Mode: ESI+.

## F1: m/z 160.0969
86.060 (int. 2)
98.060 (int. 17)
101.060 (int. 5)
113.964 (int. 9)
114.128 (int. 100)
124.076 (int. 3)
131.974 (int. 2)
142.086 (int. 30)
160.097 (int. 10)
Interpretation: Likely formula C7H13NO3 ([M+H]+, ion C7H14NO3+). RT 0.7 min.

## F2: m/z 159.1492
100.076 (int. 6) <C5H10NO+ loss of C3H9N>
107.951 (int. 2)
128.951 (int. 11)
131.118 (int. 3)
135.945 (int. 6)
142.123 (int. 100) <C8H16NO+ loss of NH3>
159.149 (int. 23) <C8H19N2O+ precursor>
Interpretation: Likely formula C8H18N2O ([M+H]+, ion C8H19N2O+). RT 0.7 min.

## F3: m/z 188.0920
82.065 (int. 5) <C5H8N+ loss of C3H6O4>
84.045 (int. 30) <C4H6NO+ loss of C4H8O3>
84.081 (int. 14) <C5H10N+ loss of C3H4O4>
96.081 (int. 6) <C6H10N+ loss of C2H4O4>
100.076 (int. 5) <C5H10NO+ loss of C3H4O3>
114.055 (int. 67) <C5H8NO2+ loss of C3H6O2>
117.074 (int. 5)
126.091 (int. 8) <C7H12NO+ loss of CH2O3>
128.071 (int. 31) <C6H10NO2+ loss of C2H4O2>
130.086 (int. 12) <C6H12NO2+ loss of C2H2O2>
142.050 (int. 100) <C6H8NO3+ loss of C2H6O>
142.086 (int. 62) <C7H12NO2+ loss of CH2O2>
142.123 (int. 8)
144.102 (int. 22) <C7H14NO2+ loss of CO2>
146.082 (int. 5) <C6H12NO3+ loss of C2H2O>
170.081 (int. 7) <C8H12NO3+ loss of H2O>
170.118 (int. 5)
188.092 (int. 37) <C8H14NO4+ precursor>
Interpretation: Likely formula C8H13NO4 ([M+H]+, ion C8H14NO4+). RT 0.6 min.

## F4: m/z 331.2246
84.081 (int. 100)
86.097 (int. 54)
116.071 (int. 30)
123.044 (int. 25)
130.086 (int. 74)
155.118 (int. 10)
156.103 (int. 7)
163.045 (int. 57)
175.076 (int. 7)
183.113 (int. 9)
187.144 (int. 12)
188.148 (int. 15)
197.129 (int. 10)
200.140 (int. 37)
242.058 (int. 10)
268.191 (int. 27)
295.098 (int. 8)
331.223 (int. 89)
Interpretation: By mass alone: 156.103 C8H14NO2+, 130.086 C6H12NO2+, 123.044 C7H7O2+, 116.071 C5H10NO2+, 86.097 C5H12N+, 84.081 C5H10N+. Commonly read as 86.097 (leucine or isoleucine immonium), 84.081 (lysine or pipecolate immonium), though other structures fit. RT 2.1 min.

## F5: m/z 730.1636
88.022 (int. 3)
99.055 (int. 7) <C4H7N2O+>
103.021 (int. 3)
136.062 (int. 31) <C5H6N5+>
142.087 (int. 4) <C7H12NO2+>
159.059 (int. 17) <C6H11N2OS+>
174.058 (int. 3)
175.053 (int. 3)
178.073 (int. 14) <C7H8N5O+>
184.097 (int. 6)
201.070 (int. 14)
261.128 (int. 3)
303.138 (int. 100)
348.071 (int. 19)
Interpretation: [M+H]+ of C23H37N7O14P2S; best candidate, uncertain: 3'-dephospho-acetyl-coenzyme A, CC(=O)SCCNC(=O)CCNC(=O)C(O)C(C)(C)COP(=O)(O)OP(=O)(O)OCC1OC(n2cnc3c(N)ncnc32)C(O)C1O. Likely class: Fatty Acyls. RT 2.0 min.
Ranked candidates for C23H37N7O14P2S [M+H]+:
  3'-dephospho-acetyl-coenzyme A, CC(=O)SCCNC(=O)CCNC(=O)C(O)C(C)(C)COP(=O)(O)OP(=O)(O)OCC1OC(n2cnc3c(N)ncnc32)C(O)C1O, p=0.70
  something else, p=0.30

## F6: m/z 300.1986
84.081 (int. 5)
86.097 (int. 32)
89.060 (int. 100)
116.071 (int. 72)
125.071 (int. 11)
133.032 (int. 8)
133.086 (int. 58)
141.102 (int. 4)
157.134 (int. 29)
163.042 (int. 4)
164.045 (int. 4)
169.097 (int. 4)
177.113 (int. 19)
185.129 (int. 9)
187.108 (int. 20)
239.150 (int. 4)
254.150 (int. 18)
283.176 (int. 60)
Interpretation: By mass alone: 116.071 C5H10NO2+, 89.060 C4H9O2+, 86.097 C5H12N+. Commonly read as 89.060 (polyethylene glycol unit), 86.097 (leucine or isoleucine immonium), though other structures fit. RT 2.1 min.

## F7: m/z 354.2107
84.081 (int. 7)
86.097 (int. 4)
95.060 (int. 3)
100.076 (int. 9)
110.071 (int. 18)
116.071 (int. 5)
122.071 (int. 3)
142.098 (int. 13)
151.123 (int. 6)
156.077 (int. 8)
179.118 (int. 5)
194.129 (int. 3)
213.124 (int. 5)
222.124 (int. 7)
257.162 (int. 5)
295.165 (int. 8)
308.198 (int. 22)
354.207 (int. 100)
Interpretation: By mass alone: 156.077 C6H10N3O2+, 151.123 C9H15N2+, 142.098 C6H12N3O+, 122.071 C6H8N3+, 116.071 C5H10NO2+, 110.071 C5H8N3+, 100.076 C5H10NO+, 95.060 C5H7N2+, 86.097 C5H12N+, 84.081 C5H10N+. Commonly read as 110.071 (histidine immonium), 86.097 (leucine or isoleucine immonium), 84.081 (lysine or pipecolate immonium), though other structures fit. RT 2.0 min.

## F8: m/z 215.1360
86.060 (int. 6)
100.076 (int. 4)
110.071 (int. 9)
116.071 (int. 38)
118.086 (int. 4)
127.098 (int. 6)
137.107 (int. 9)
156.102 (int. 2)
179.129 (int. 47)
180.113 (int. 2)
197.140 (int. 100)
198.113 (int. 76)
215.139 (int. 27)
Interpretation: Unknown. RT 0.7 min.

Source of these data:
Species: Mus musculus
Acquired on: Q Exactive
Study design: Fecal metabolomics of mice lacking the bile acid regulators Fxr and Shp (double knockout) and wild type, of both sexes, to study sex differences in bile acid excretion and liver cancer risk. Two samples come from mice given a bile acid sequestrant (cholestyramine).
Extract: 50% methanol in water
Method: LC-MS/MS positive mode, Q Exactive, C18
Material: feces
Data set: Sex differences in HCC mouse fecal
Accession: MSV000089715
